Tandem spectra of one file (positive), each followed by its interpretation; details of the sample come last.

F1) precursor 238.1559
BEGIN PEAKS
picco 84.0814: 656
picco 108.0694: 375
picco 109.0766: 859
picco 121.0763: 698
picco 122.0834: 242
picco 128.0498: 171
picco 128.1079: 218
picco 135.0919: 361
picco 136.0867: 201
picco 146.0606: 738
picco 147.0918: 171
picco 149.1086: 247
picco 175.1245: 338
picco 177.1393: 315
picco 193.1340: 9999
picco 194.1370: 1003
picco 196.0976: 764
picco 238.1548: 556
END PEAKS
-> C12H20N3O2+; most likely C12H19N3O2 as [M+H]+. No structure assigned. Class: Carboxylic acids and derivatives. (p = 0.84). RT = 0.3 min.
Peak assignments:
- 238.1548: C12H20N3O2+ precursor
- 193.1340: C11H17N2O+ (loss of CH3NO)
- 146.0606: C9H8NO+ (loss of C3H12N2O)
- 121.0763: C7H9N2+
- 109.0766: C6H9N2+
- 84.0814: C5H10N+

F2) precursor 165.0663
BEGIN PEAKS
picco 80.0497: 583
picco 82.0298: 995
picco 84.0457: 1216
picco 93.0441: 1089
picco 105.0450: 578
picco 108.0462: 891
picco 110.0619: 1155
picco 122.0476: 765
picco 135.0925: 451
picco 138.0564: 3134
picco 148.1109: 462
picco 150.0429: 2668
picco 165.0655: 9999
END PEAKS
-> [M+H]+ of C8H8N2O2; best candidate, uncertain: ricinine, COc1ccn(C)c(=O)c1C#N. This spectrum alone may not be enough to confirm it. (p = 0.51). RT = 1.1 min.
Peak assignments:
- 165.0655: C8H9N2O2+ precursor
- 150.0429: C7H6N2O2+•
- 138.0564: C7H8NO2+ (loss of HCN)
- 122.0476: C6H6N2O+•
- 105.0450: C6H5N2+ (loss of C2H4O2)
- 84.0457: C4H6NO+ (loss of C4H3NO)
- 82.0298: C4H4NO+ (loss of C4H5NO)
- 80.0497: C5H6N+ (loss of C3H3NO2)
Chance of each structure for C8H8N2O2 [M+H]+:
- ricinine, COc1ccn(C)c(=O)c1C#N (51%)
- COc1cc[nH]c(=O)c1CC#N (in silico) (3%)
- not listed (46%)

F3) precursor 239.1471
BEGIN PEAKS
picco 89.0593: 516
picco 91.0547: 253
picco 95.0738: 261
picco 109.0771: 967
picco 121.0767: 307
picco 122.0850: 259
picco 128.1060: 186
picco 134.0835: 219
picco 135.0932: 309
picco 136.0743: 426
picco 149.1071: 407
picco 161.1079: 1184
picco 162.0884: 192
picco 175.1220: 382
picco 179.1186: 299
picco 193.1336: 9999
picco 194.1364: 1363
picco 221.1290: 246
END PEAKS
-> Small ions: 89.0593 C4H9O2+. Formula: undetermined. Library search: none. RT = 1.2 min

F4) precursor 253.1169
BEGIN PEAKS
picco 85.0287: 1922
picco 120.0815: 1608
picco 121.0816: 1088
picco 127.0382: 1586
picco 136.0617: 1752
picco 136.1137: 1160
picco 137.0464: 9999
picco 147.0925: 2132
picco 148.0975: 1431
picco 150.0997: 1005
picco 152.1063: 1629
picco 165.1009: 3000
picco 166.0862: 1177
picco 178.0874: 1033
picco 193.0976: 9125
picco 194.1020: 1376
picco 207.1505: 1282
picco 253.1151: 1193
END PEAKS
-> The ion is C10H18N2NaO4+. Class: Carboxylic acids and derivatives. Another ion of the same compound would help confirm this. (p = 0.98). RT = 0.6 min.
Peak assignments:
- 253.1151: C10H18N2NaO4+ precursor
- 193.0976: C10H13N2O2+ (loss of H5NaO2)
- 178.0874: C10H12NO2+ (loss of H6NNaO2)
- 166.0862: C9H12NO2+ (loss of CH6NNaO2)
- 165.1009: C7H14N2NaO+ (loss of C3H4O3)
- 148.0975: C6H14NO3+
- 147.0925: C9H11N2+
- 136.0617: C4H10NO4+
- 120.0815: C8H10N+
- 85.0287: C4H5O2+

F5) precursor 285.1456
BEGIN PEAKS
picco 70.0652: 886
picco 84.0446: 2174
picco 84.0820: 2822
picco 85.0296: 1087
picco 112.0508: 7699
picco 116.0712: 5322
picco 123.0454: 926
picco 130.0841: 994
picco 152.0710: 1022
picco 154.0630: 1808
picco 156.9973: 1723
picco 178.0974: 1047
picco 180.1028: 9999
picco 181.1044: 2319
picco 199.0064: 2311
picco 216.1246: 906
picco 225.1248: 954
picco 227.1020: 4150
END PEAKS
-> Small ions: 116.0712 C5H10NO2+, 112.0508 C4H6N3O+, 85.0296 C4H5O2+, 84.0446 C4H6NO+, 70.0652 C4H8N+. Formula: undetermined. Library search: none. RT = 0.6 min

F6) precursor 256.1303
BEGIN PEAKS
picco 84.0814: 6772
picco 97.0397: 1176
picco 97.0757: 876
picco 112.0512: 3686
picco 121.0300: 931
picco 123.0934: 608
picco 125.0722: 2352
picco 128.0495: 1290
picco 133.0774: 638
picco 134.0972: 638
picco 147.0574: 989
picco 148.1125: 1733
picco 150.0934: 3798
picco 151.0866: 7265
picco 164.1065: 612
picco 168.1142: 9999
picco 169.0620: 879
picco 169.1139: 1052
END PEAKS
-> Small ions: 148.1125 C10H14N+, 134.0972 C9H12N+, 125.0722 C6H9N2O+, 97.0757 C5H9N2+, 97.0397 C4H5N2O+, 84.0814 C5H10N+. Tentative formulas, best first: C11H18N3O4+ (score 0.37, explains 73%). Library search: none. RT = 1.0 min

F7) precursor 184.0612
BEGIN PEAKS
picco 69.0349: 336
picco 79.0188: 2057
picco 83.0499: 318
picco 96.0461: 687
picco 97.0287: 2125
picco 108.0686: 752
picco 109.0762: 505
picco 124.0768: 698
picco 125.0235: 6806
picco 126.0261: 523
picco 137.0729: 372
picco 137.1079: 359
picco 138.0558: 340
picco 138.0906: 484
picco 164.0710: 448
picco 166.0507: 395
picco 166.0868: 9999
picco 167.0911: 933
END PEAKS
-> The ion is C8H10NO4+. (p = 0.95). RT = 0.6 min.
Peak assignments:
- 125.0235: C6H5O3+ (loss of C2H5NO)
- 97.0287: C5H5O2+ (loss of C3H5NO2)
- 79.0188: C5H3O+

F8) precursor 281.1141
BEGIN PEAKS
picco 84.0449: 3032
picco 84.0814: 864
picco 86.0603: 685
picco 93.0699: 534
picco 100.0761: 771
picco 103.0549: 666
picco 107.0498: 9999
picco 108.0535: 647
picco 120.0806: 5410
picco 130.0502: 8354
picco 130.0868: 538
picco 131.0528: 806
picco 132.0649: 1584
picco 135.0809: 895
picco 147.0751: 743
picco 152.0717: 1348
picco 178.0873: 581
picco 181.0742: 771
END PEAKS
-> C13H17N2O5+; most likely C13H16N2O5 as [M+H]+. No structure assigned. Class: Carboxylic acids and derivatives. A better scan would help confirm this. (p = 0.89). RT = 0.7 min.
Peak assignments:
- 178.0873: C10H12NO2+
- 152.0717: C8H10NO2+
- 135.0809: C9H11O+
- 130.0868: C6H12NO2+
- 130.0502: C5H8NO3+
- 120.0806: C8H10N+
- 107.0498: C7H7O+
- 103.0549: C8H7+
- 100.0761: C5H10NO+
- 93.0699: C7H9+
- 86.0603: C4H8NO+
- 84.0814: C5H10N+
- 84.0449: C4H6NO+
Chance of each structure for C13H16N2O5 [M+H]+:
- 3-hydroxyphenylacetoylglutamine, NC(=O)CCC(NC(=O)Cc1cccc(O)c1)C(=O)O (6%)
- NC(=O)CCC(NC(=O)Cc1ccc(O)cc1)C(=O)O (in silico) (4%)
- not listed (90%)

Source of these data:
Organism or sample type: Homo sapiens
Acquired on: maXis
Material: urine
Clinical group: pregnant
Method: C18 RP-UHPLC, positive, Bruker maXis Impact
Treatment: before probiotic supplement
Dataset: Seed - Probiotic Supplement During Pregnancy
